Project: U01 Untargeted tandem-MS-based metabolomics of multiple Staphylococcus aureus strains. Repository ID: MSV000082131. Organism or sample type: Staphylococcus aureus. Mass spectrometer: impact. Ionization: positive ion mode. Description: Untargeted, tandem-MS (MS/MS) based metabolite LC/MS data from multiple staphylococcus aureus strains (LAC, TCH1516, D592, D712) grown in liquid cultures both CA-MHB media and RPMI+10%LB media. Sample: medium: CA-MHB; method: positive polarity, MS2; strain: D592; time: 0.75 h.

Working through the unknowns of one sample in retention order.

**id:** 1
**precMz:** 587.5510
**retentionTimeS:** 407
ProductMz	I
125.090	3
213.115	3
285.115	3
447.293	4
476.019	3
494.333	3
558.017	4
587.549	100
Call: Ion formula probably C36H72N2NaO2+. Another ion of the same compound would help confirm this.

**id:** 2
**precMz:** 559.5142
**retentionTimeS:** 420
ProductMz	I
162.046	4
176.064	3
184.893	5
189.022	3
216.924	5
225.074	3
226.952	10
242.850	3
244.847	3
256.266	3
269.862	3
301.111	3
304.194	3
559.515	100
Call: Composition C34H68N2NaO2+; not identified further. Another ion of the same compound would help confirm this.

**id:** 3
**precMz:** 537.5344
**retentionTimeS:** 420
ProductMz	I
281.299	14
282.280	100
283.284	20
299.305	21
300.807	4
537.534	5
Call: [M+H]+ of C34H68N2O2; a weak lead is N-[2-(hexadecanoylamino)ethyl]hexadecanamide, CCCCCCCCCCCCCCCC(=O)NCCNC(=O)CCCCCCCCCCCCCCC or something close to it. A better scan would help confirm this.
Assigned peaks: 282.280 C18H36NO+; 299.305 C18H39N2O+; 537.534 precursor
Possible structures for C34H68N2O2 [M+H]+ (probability): N-[2-(hexadecanoylamino)ethyl]hexadecanamide, CCCCCCCCCCCCCCCC(=O)NCCNC(=O)CCCCCCCCCCCCCCC (0.70); other (0.30)

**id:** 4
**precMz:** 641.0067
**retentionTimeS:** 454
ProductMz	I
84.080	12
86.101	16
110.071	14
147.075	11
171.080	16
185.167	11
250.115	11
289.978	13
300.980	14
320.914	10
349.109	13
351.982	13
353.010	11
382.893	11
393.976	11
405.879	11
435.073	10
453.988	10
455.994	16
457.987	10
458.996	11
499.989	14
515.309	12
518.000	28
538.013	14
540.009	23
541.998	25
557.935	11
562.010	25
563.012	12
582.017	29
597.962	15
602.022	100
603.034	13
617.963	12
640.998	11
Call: Mass differences fit C2H8NO4P to 499.989. Fragments with one fitting formula: 84.080 C5H10N+. Formula: undetermined. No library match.
